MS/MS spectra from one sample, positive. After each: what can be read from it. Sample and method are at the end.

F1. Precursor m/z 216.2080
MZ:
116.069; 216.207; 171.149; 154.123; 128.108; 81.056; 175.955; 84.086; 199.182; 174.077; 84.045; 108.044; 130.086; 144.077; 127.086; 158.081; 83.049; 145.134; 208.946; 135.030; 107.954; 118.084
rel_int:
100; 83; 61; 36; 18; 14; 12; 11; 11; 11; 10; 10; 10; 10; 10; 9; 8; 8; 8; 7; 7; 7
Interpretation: Tentative composition C11H26N3O+. A better scan would help confirm this. tR 0.7 min.

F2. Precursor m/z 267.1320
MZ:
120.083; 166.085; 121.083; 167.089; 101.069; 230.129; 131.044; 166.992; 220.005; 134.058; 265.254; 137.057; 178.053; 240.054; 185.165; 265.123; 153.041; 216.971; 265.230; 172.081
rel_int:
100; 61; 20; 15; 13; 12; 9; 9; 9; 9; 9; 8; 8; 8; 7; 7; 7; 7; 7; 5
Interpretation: Tentative composition C13H19N2O4+. A better scan would help confirm this. Some main peaks are unassigned, so the spectrum may be mixed. tR 0.9 min.

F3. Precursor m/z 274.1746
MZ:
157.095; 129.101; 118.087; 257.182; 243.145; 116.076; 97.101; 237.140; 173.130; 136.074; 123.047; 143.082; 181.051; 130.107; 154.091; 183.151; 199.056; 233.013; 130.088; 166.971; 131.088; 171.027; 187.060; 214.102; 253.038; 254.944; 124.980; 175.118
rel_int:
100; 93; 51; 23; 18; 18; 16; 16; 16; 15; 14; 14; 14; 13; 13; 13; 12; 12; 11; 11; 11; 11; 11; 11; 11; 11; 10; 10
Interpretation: Fragments with one fitting formula: 118.087 C5H12NO2+, 97.101 C7H13+. No formula scored well. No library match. tR 2.0 min.

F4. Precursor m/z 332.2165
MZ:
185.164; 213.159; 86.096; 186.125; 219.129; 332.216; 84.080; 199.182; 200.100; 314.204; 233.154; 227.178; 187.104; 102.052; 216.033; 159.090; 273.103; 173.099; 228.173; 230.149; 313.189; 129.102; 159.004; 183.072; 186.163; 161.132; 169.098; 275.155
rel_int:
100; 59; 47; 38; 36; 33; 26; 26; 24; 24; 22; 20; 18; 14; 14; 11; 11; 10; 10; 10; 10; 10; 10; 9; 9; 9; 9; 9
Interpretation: Tentative composition C15H30N3O5+. A better scan would help confirm this. Confidence 0.81. tR 2.1 min.
Peak assignments: 332.216: precursor; 230.149: C10H20N3O3+; 213.159: C11H21N2O2+; 185.164: C10H21N2O+; 169.098: C8H13N2O2+; 161.132: C12H17+; 159.004: C4H3N2O5+; 129.102: C6H13N2O+; 86.096: C5H12N+; 84.080: C5H10N+

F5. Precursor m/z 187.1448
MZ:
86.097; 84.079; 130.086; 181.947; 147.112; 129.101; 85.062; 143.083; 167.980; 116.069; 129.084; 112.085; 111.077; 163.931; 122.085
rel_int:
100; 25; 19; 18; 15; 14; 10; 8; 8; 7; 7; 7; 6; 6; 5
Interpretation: [M+H]+ of C9H18N2O2, probably N-(5-acetamidopentyl)acetamide, CC(=O)NCCCCCNC(C)=O. Class: Carboxylic acids and derivatives. A better scan would help confirm this. Confidence 0.85. tR 2.1 min.
Peak assignments: 147.112: C6H15N2O2+; 130.086: C6H12NO2+; 129.101: C6H13N2O+; 86.097: C5H12N+
Ranked candidates for C9H18N2O2 [M+H]+: N-(5-acetamidopentyl)acetamide, CC(=O)NCCCCCNC(C)=O: 0.85; other: 0.15

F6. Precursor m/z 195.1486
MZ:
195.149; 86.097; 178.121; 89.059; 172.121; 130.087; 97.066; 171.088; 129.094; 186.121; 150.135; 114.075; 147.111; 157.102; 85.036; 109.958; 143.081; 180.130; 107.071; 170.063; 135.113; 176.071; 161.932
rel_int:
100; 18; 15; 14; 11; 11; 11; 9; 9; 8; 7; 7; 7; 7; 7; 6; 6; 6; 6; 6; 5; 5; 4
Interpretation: Losses from the precursor: NH3 to 178.121. No formula scored well. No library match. tR 2.2 min.

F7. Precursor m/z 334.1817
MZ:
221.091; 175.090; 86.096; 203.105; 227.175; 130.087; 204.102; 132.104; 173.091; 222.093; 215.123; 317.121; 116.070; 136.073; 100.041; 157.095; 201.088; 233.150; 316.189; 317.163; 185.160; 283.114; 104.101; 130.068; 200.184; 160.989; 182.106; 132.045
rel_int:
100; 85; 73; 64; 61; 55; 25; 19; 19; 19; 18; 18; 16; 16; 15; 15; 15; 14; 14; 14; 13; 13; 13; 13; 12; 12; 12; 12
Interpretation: Fragments with one fitting formula: 130.087 C6H12NO2+, 116.070 C5H10NO2+, 86.096 C5H12N+. Possible markers: 86.096 (leucine or isoleucine immonium). No formula scored well. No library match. tR 2.2 min.

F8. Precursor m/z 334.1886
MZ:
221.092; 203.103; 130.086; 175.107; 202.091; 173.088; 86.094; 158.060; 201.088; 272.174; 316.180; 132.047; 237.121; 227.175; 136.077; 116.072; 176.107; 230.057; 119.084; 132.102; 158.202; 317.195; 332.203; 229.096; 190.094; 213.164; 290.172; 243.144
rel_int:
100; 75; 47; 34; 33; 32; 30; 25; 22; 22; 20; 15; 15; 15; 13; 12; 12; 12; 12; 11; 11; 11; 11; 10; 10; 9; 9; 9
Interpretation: Fragments with one fitting formula: 132.102 C6H14NO2+. No formula scored well. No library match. tR 2.2 min.

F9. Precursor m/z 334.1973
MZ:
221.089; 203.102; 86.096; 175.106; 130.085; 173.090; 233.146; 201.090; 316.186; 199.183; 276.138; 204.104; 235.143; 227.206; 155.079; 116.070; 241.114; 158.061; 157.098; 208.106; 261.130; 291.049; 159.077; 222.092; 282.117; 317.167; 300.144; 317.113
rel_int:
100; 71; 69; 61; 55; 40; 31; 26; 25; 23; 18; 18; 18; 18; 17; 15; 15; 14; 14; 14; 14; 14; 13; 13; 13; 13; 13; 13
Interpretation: Tentative composition C14H28N3O6+. Confidence 0.83. tR 2.2 min.
Peak assignments: 316.186: C14H26N3O5+; 235.143: C13H19N2O2+; 203.102: C8H15N2O4+; 159.077: C6H11N2O3+; 130.085: C6H12NO2+; 116.070: C5H10NO2+; 86.096: C5H12N+
Ranked candidates for C14H27N3O6 [M+H]+: Thr-Thr-Ile, CCC(C)C(NC(=O)C(NC(=O)C(N)C(C)O)C(C)O)C(=O)O: 0.06; Ile-Thr-Thr, CCC(C)C(N)C(=O)NC(C(=O)NC(C(=O)O)C(C)O)C(C)O: 0.04; other: 0.90

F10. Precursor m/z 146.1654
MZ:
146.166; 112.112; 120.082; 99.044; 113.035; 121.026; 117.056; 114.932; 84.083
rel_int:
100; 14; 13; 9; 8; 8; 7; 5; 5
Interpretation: Tentative composition C7H20N3+. tR 2.2 min.

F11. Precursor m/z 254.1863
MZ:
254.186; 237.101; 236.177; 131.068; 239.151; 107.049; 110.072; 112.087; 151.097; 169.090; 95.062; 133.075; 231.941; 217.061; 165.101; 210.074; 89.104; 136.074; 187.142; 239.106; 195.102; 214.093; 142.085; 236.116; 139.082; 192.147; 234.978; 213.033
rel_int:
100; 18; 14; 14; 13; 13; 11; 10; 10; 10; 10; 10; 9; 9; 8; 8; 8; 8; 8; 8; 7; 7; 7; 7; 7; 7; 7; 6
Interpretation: Tentative composition C13H24N3O2+. A better scan would help confirm this. tR 2.2 min.

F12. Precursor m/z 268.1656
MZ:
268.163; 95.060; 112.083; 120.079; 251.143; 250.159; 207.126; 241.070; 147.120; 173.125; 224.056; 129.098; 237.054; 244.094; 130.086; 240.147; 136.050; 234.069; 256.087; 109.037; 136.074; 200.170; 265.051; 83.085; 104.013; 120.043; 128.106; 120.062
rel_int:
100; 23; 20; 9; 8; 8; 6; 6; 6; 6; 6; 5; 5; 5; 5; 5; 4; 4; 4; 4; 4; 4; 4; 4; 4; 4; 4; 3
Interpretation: Fragments with one fitting formula: 95.060 C5H7N2+, 83.085 C6H11+. No formula scored well. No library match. tR 2.2 min.

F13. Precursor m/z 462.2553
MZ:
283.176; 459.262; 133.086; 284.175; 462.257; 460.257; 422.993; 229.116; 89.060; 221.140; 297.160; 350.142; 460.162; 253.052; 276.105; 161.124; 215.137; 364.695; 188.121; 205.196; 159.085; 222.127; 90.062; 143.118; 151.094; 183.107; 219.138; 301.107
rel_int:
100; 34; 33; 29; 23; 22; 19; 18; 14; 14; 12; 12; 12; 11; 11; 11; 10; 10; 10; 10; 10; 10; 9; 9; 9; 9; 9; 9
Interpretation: Tentative composition C18H40NO12+. A better scan would help confirm this. tR 2.3 min.

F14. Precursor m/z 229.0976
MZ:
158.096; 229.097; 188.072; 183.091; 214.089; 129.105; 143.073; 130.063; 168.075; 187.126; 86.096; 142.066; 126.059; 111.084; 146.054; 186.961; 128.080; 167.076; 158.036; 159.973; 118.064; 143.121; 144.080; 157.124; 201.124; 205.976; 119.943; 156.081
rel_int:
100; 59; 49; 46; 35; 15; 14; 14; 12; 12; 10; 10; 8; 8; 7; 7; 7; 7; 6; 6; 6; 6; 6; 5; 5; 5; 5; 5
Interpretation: Tentative composition C13H13N2O2+. Confidence 0.83. tR 2.5 min.
Peak assignments: 229.097: precursor; 183.091: C12H11N2+; 158.096: C11H12N+; 156.081: C11H10N+; 144.080: C10H10N+; 143.073: C10H9N+•; 142.066: C10H8N+; 118.064: C8H8N+

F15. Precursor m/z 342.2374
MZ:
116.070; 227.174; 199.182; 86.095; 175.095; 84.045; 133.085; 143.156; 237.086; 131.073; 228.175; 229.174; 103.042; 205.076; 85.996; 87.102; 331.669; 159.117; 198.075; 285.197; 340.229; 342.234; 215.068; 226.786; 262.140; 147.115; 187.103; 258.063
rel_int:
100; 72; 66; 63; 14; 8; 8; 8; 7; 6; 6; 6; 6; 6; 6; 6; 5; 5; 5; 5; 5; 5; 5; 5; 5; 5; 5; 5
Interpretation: C17H32N3O4+; most likely C17H31N3O4 as [M+H]+. No structure assigned. A better scan would help confirm this. Confidence 0.71. tR 2.7 min.
Peak assignments: 227.174: C12H23N2O2+; 198.075: C9H12NO4+; 159.117: C12H15+; 116.070: C5H10NO2+; 86.095: C5H12N+; 84.045: C4H6NO+
Ranked candidates for C17H31N3O4 [M+H]+: Ile-Ile-Pro, CCC(C)C(N)C(=O)NC(C(=O)N1CCCC1C(=O)O)C(C)CC: 0.14; Ile-Leu-Pro, CCC(C)C(N)C(=O)NC(CC(C)C)C(=O)N1CCCC1C(=O)O: 0.12; Leu-Ile-Pro, CCC(C)C(NC(=O)C(N)CC(C)C)C(=O)N1CCCC1C(=O)O: 0.12; Leu-Leu-Pro, CC(C)CC(N)C(=O)NC(CC(C)C)C(=O)N1CCCC1C(=O)O: 0.09; other: 0.53

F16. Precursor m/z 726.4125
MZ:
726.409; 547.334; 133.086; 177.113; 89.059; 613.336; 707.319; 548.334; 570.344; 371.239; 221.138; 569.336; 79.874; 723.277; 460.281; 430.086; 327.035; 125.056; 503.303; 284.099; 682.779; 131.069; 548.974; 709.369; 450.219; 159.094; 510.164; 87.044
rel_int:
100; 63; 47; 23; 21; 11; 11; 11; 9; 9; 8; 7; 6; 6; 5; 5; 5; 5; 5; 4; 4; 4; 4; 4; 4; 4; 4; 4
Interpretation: Fragments with one fitting formula: 133.086 C6H13O3+, 89.059 C4H9O2+, 87.044 C4H7O2+. Possible markers: 133.086 (polyethylene glycol unit), 89.059 (polyethylene glycol unit). No formula scored well. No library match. tR 2.8 min.

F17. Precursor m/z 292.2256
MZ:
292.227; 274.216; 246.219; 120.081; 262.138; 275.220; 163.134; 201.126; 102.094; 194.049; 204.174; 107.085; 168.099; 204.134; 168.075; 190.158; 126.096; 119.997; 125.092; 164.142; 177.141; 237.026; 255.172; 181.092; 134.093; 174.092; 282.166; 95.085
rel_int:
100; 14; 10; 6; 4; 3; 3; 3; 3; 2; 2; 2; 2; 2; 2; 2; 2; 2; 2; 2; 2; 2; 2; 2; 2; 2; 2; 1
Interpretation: Tentative composition C18H30NO2+. tR 4.0 min.

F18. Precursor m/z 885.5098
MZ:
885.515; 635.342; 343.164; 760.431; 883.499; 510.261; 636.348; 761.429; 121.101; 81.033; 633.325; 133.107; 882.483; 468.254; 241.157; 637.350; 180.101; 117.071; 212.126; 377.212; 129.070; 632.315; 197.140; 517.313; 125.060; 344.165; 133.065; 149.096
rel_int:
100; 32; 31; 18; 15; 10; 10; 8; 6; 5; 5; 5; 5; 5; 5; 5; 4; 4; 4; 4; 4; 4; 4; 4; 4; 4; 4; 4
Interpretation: Fragments with one fitting formula: 129.070 C10H9+, 125.060 C7H9O2+, 121.101 C9H13+. No formula scored well. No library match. tR 4.3 min.

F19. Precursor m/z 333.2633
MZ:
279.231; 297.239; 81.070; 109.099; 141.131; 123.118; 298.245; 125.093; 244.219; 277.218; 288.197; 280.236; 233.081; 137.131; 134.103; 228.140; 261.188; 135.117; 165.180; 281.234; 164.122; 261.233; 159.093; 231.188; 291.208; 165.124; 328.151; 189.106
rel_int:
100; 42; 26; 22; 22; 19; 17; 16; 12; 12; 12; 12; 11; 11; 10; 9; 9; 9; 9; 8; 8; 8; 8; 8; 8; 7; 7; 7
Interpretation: C18H37O5+; most likely C18H36O5 as [M+H]+. No structure assigned. tR 4.4 min.

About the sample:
Organism: Homo sapiens
Acquired on: maXis
Study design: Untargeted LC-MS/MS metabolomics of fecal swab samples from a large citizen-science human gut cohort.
Sample: extract: 90% ethanol, resuspended in 50% methanol; material: feces; clinical group: healthy
Data set: AmericanGut3K dataset
